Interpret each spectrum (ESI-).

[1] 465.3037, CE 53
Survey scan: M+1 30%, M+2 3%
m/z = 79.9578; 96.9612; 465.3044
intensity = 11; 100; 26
annotation = -; HO4S-; C27H45O4S- (precursor)
-> [M-H]- of C27H46O4S; probably cholesterol sulfate, CC(C)CCCC(C)C1CCC2C3CC=C4CC(OS(=O)(=O)O)CCC4(C)C3CCC12C or a near isomer. Class: Steroids and steroid derivatives. (p = 0.84). Observed at 0.9 min.
Ranked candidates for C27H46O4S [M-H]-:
cholesterol sulfate, CC(C)CCCC(C)C1CCC2C3CC=C4CC(OS(=O)(=O)O)CCC4(C)C3CCC12C, p=32%
none of these, p=68%

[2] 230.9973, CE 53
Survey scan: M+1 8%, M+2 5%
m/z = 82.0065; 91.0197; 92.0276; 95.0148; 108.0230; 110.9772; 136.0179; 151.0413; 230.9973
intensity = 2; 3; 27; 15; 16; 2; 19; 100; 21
annotation = -; -; C6H4O-•; C5H3O2-; -; -; C7H4O3-•; C8H7O3-; C8H7O6S- (precursor)
-> Ion formula probably C8H7O6S-. (p = 0.89). Observed at 0.9 min.
Ranked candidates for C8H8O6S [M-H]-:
methyl-4-hydroxybenzoate O-sulfate, COC(=O)c1ccc(OS(=O)(=O)O)cc1, p=19%
Vanillin-4-sulfate, COc1cc(C=O)ccc1OS(=O)(=O)O, p=4%
none of these, p=77%

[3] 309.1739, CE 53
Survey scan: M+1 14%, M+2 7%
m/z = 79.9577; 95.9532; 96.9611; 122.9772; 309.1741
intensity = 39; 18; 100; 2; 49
annotation = -; -; HO4S-; -; C14H29O5S- (precursor)
-> [M-H]- of C14H30O5S; a weak lead is C12-ae1s (tentative), CCCCCCCCCCCCOCCOS(=O)(=O)O or something close to it. Class: Organic sulfuric acids and derivatives. (p = 0.64). Observed at 0.9 min.
Ranked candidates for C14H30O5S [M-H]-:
C12-ae1s (tentative), CCCCCCCCCCCCOCCOS(=O)(=O)O, p=64%
none of these, p=36%

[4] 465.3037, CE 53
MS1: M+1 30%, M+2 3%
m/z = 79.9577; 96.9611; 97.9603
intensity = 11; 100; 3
annotation = -; HO4S-; -
-> Tentatively cholesterol sulfate, CC(C)CCCC(C)C1CCC2C3CC=C4CC(OS(=O)(=O)O)CCC4(C)C3CCC12C (C27H46O4S, [M-H]-). Class: Steroids and steroid derivatives. (p = 0.52). Observed at 0.9 min.
Ranked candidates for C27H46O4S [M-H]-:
cholesterol sulfate, CC(C)CCCC(C)C1CCC2C3CC=C4CC(OS(=O)(=O)O)CCC4(C)C3CCC12C, p=52%
none of these, p=48%

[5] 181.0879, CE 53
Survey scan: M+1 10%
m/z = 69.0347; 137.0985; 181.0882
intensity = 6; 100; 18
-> Losses from the precursor: CO2 to 137.0985. Observed at 1.0 min.

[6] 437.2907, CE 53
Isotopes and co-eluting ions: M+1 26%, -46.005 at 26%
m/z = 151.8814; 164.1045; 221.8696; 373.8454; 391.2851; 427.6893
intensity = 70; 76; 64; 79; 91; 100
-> Ion formula probably C25H41O6-. Much of the strong signal is not assigned to this ion. Observed at 1.1 min.

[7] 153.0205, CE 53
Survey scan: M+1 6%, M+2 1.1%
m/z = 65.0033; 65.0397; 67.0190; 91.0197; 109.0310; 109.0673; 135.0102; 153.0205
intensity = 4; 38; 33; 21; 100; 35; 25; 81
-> Likely formula C7H6O4 ([M-H]-, ion C7H5O4-). Observed at 1.0 min.

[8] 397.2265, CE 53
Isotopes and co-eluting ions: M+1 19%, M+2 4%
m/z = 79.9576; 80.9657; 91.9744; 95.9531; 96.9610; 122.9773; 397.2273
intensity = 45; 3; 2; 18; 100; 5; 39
annotation = -; -; -; -; HO4S-; -; C18H37O7S- (precursor)
-> [M-H]- of C18H38O7S; a weak lead is 2-[2-(2-dodecoxyethoxy)ethoxy]ethyl hydrogen sulfate, CCCCCCCCCCCCOCCOCCOCCOS(=O)(=O)O or something close to it. (p = 0.58). Observed at 0.9 min.
Ranked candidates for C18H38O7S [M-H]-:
2-[2-(2-dodecoxyethoxy)ethoxy]ethyl hydrogen sulfate, CCCCCCCCCCCCOCCOCCOCCOS(=O)(=O)O, p=58%
none of these, p=42%

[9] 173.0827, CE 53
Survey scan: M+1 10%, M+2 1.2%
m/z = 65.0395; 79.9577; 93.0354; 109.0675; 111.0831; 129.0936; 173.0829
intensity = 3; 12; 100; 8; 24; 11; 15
annotation = -; -; C6H5O-; -; -; -; C8H13O4- (precursor)
-> Likely formula C8H14O4 ([M-H]-, ion C8H13O4-). (p = 0.75). Observed at 1.0 min.

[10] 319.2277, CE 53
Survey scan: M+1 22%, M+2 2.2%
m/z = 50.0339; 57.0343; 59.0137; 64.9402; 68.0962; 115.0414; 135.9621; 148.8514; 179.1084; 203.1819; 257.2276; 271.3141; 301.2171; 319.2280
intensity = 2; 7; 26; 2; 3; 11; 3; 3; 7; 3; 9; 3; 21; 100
annotation = -; C3H5O-; C2H3O2-; -; -; -; -; -; C11H15O2-; C15H23-; C19H29-; -; -; C20H31O3- (precursor)
-> A weak lead: FA 20:4;O, C20H32O3, [M-H]-. (p = 0.60). Observed at 1.0 min.

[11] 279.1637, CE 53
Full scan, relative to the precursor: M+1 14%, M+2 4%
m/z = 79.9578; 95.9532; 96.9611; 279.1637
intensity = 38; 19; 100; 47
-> Likely calcium adduct ion: CaC15H27O2-. (p = 0.83). Observed at 0.8 min.

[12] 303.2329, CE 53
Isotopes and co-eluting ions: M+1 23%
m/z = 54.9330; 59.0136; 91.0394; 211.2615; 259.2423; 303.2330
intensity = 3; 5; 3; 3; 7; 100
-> The ion is C20H31O2-. This scan alone may not settle the call. Observed at 0.9 min.

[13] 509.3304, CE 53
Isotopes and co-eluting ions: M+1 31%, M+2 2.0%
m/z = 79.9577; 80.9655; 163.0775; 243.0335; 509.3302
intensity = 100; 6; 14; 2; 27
annotation = -; HO3S-; C10H11O2-; -; C29H49O5S- (precursor)
-> Likely formula C29H50O5S ([M-H]-, ion C29H49O5S-). (p = 0.87). Observed at 0.7 min.
Ranked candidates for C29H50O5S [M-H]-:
Cc1c(C)c2c(c(C)c1OS(=O)(=O)O)CCC(C)(CCCC(C)CCCC(C)CCCC(C)C)O2 (in silico), p=21%
none of these, p=79%

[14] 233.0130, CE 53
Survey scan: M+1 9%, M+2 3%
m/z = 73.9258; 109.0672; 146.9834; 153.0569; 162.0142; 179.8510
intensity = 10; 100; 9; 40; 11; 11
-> Ion formula probably C8H9O6S-. This scan alone may not settle the call. Observed at 0.8 min.

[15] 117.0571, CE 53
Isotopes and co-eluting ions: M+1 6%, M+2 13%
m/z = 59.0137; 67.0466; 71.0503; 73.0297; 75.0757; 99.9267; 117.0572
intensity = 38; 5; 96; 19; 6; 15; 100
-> No annotation. Observed at 1.0 min.

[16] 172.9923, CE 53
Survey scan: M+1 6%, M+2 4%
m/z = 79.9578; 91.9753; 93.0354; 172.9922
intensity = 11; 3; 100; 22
annotation = -; -; C6H5O-; C6H5O4S- (precursor)
-> Likely formula C6H6O4S ([M-H]-, ion C6H5O4S-). (p = 0.87). Observed at 1.1 min.
Ranked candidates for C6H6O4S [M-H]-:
O-phenolsulfonic acid, O=S(=O)(O)c1ccccc1O, p=20%
Phenylsulfate, O=S(=O)(O)Oc1ccccc1, p=18%
Phenolsulfonic acid, O=S(=O)(O)c1ccc(O)cc1, p=9%
m-Phenolsulfonic acid, O=S(=O)(O)c1cccc(O)c1, p=9%
4-oxocyclohexa-1,5-diene-1-sulfonic acid, O=C1C=CC(S(=O)(=O)O)=CC1, p=8%
none of these, p=36%

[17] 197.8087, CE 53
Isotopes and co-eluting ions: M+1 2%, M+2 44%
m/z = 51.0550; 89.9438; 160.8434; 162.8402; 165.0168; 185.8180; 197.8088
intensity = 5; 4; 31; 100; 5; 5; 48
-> Likely inorganic or metal-containing ion. (p = 0.80). Observed at 1.1 min.

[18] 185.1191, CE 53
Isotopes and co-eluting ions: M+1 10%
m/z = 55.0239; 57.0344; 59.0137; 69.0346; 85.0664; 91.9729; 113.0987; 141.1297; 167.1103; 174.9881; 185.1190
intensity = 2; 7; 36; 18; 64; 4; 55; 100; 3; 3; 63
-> Losses from the precursor: CO2 to 141.1297. Observed at 1.0 min.

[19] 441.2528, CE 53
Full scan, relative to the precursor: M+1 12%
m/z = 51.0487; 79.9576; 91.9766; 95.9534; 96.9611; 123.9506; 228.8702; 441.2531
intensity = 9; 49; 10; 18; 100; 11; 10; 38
annotation = -; -; -; -; HO4S-; -; -; C20H41O8S- (precursor)
-> Ion formula probably C20H41O8S-. This ion alone may not settle the call. (p = 0.71). Observed at 1.0 min.

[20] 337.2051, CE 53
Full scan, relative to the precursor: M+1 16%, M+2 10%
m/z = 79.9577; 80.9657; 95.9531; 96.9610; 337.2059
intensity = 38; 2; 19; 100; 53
annotation = -; -; -; HO4S-; C16H33O5S- (precursor)
-> [M-H]- of C16H34O5S; a weak lead is 2-tetradecoxyethyl hydrogen sulfate, CCCCCCCCCCCCCCOCCOS(=O)(=O)O or something close to it. (p = 0.66). Observed at 0.9 min.
Ranked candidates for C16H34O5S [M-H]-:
2-tetradecoxyethyl hydrogen sulfate, CCCCCCCCCCCCCCOCCOS(=O)(=O)O, p=66%
none of these, p=34%

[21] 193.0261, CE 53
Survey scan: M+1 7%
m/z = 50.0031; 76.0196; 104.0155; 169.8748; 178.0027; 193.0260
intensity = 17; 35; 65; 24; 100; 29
annotation = C3N-; -; -; -; -; C8H5N2O4- (precursor)
-> Likely formula C8H6N2O4 ([M-H]-, ion C8H5N2O4-). (p = 0.78). Observed at 1.1 min.

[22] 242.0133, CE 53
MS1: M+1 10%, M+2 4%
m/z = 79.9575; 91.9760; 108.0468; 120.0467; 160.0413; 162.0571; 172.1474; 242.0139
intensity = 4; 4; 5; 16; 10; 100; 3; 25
annotation = -; -; C6H6NO-; C7H6NO-; C9H6NO2-; C9H8NO2-; -; C9H8NO5S- (precursor)
-> Likely formula C9H9NO5S ([M-H]-, ion C9H8NO5S-). (p = 0.87). Observed at 1.1 min.
Ranked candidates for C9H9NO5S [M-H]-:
O=C1CCc2c(cccc2OS(=O)(=O)O)N1 (in silico), p=14%
O=C1CCc2cccc(OS(=O)(=O)O)c2N1 (in silico), p=3%
none of these, p=83%

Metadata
Sample origin: Rattus norvegicus
Acquired on: Thermo Q Exactive Orbitrap
This injection: treatment: vehicle (saline); health: control (group housed); material: serum; time: 3 weeks treatment; chromatography: HILIC; SeQuant ZIC-HILIC (150 x 2.1mm,5um)
Title: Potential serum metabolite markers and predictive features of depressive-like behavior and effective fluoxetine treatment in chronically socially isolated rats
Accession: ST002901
